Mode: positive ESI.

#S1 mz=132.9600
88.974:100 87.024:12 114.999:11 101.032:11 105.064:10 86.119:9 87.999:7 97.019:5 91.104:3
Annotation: Likely inorganic or metal-containing ion. A better scan would help confirm this. Estimated probability 0.78. Retention time: 1.4 min.

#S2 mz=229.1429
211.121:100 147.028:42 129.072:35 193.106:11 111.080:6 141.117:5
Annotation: Ion formula C12H21O4+; adduct and structure open. A better scan would help confirm this. Some main peaks are unassigned, so the spectrum may be mixed. Retention time: 1.4 min.

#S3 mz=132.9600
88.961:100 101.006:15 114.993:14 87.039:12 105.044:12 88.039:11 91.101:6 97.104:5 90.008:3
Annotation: Likely inorganic or metal-containing ion. A better scan would help confirm this. Estimated probability 0.78. Retention time: 1.4 min.

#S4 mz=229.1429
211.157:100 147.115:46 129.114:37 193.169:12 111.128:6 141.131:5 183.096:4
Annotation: Ion formula C12H21O4+; adduct and structure open. A better scan would help confirm this. Some main peaks are unassigned, so the spectrum may be mixed. Retention time: 1.4 min.

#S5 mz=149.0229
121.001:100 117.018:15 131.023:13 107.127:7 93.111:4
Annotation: Tentative composition C8H5O3+. A better scan would help confirm this. Some main peaks are unassigned, so the spectrum may be mixed. Retention time: 1.4 min.

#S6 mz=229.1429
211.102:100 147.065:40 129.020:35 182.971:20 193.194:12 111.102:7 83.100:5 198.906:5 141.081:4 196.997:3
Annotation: Ion formula C12H21O4+; adduct and structure open. A better scan would help confirm this. Some main peaks are unassigned, so the spectrum may be mixed. Retention time: 1.4 min.

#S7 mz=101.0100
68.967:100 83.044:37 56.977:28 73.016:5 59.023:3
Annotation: Likely inorganic or metal-containing ion. Estimated probability 0.80. Retention time: 1.5 min.

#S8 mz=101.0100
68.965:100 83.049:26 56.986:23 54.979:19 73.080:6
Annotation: Likely inorganic or metal-containing ion. A better scan would help confirm this. Estimated probability 0.78. Retention time: 1.5 min.

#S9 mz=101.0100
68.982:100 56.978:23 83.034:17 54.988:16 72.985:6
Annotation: Likely inorganic or metal-containing ion. A better scan would help confirm this. Estimated probability 0.78. Retention time: 1.5 min.

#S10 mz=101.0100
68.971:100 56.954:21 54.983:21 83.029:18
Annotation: Likely inorganic or metal-containing ion. Estimated probability 0.65. Retention time: 1.5 min.

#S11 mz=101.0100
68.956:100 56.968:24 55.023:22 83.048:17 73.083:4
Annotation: Likely inorganic or metal-containing ion. A better scan would help confirm this. Estimated probability 0.78. Retention time: 1.5 min.

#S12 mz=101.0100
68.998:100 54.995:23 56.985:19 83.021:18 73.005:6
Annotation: Likely inorganic or metal-containing ion. A better scan would help confirm this. Estimated probability 0.78. Retention time: 1.5 min.

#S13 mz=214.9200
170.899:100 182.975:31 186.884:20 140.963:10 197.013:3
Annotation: Likely inorganic or metal-containing ion. A better scan would help confirm this. Estimated probability 0.78. Retention time: 1.6 min.

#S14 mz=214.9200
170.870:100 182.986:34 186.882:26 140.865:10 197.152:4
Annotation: Likely inorganic or metal-containing ion. Estimated probability 0.80. Retention time: 1.6 min.

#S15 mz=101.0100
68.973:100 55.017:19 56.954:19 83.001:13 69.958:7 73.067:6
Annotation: Likely inorganic or metal-containing ion. Estimated probability 0.65. Retention time: 1.6 min.

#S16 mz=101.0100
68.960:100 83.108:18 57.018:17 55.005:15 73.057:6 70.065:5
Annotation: Likely inorganic or metal-containing ion. A better scan would help confirm this. Estimated probability 0.78. Retention time: 1.6 min.

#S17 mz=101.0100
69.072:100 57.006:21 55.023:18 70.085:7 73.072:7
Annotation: Likely inorganic or metal-containing ion. A better scan would help confirm this. Estimated probability 0.78. Retention time: 1.6 min.

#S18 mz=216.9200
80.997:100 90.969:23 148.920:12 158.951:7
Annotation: Likely inorganic or metal-containing ion. A better scan would help confirm this. Estimated probability 0.78. Retention time: 1.7 min.

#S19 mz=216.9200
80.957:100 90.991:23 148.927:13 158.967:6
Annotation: Likely inorganic or metal-containing ion. Estimated probability 0.80. Retention time: 1.7 min.

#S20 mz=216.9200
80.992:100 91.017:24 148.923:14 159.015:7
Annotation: Likely inorganic or metal-containing ion. A better scan would help confirm this. Estimated probability 0.78. Retention time: 1.8 min.

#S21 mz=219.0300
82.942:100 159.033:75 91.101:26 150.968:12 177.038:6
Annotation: Likely inorganic or metal-containing ion. A better scan would help confirm this. Estimated probability 0.78. Retention time: 1.8 min.

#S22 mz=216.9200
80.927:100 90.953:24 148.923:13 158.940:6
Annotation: Likely inorganic or metal-containing ion. Estimated probability 0.80. Retention time: 1.8 min.

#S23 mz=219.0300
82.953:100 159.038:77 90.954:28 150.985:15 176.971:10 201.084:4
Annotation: Likely inorganic or metal-containing ion. A better scan would help confirm this. Estimated probability 0.78. Retention time: 1.8 min.

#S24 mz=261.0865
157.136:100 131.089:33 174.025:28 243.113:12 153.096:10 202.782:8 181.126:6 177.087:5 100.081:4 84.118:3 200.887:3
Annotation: Ion formula C8H18N2NaO4S+; adduct and structure open. A better scan would help confirm this. Some main peaks are unassigned, so the spectrum may be mixed. Retention time: 1.8 min.

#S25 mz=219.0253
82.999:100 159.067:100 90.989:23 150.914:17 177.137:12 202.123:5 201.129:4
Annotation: Likely inorganic or metal-containing ion. A better scan would help confirm this. Estimated probability 0.77. Retention time: 1.8 min.

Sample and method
Acquired on: LTQ Orbitrap Velos (Thermo Scientific)
Run type: pooled QC
Title: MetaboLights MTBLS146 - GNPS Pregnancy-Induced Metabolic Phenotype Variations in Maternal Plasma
